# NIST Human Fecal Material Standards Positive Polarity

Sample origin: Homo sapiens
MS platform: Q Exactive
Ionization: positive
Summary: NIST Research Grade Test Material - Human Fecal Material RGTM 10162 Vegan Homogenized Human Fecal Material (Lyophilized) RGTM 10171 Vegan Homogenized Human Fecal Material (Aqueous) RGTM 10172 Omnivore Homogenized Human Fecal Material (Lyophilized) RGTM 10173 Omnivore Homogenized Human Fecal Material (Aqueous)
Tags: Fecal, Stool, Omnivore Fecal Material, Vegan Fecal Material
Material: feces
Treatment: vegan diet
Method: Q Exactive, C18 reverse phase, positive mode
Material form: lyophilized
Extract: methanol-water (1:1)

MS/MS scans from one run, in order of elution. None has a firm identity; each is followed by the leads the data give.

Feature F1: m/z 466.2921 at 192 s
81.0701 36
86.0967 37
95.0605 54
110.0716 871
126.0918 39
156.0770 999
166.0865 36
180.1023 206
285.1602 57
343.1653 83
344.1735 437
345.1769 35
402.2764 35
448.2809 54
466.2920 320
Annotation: Ranked ion formulas (unconfirmed): C24H40N3O6+ (78% of fragment height). Top candidate: [M+H]+ of C24H39N3O6. If C24H40N3O6+: peaks explained: 448.2809 C24H38N3O5+, 180.1023 C10H14NO2+, 156.0770 C6H10N3O2+, 110.0716 C5H8N3+, 95.0605 C5H7N2+.

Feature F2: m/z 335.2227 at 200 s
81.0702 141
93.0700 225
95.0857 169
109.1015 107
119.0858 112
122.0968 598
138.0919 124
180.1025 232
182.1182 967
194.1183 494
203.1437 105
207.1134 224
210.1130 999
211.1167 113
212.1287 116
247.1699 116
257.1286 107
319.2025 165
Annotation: Best ion formula, uncertain: C20H31O4+. Another ion of the same compound would help confirm this. Much of the strong signal is not assigned to this ion.

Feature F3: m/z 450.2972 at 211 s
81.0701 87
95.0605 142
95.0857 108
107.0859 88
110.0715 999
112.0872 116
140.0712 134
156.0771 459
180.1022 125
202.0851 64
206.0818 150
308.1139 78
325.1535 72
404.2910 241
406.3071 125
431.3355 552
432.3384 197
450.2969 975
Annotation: Best ion formula, uncertain: C24H40N3O5+. Another ion of the same compound would help confirm this.
Peak assignments: 81.0701 C6H9+; 95.0605 C5H7N2+; 95.0857 C7H11+; 107.0859 C8H11+; 110.0715 C5H8N3+; 112.0872 C5H10N3+; 140.0712 C7H10NO2+; 156.0771 C6H10N3O2+; 180.1022 C10H14NO2+; 206.0818 C11H12NO3+; 404.2910 C23H38N3O3+; 406.3071 C23H40N3O3+; 450.2969 C24H40N3O5+ (precursor)
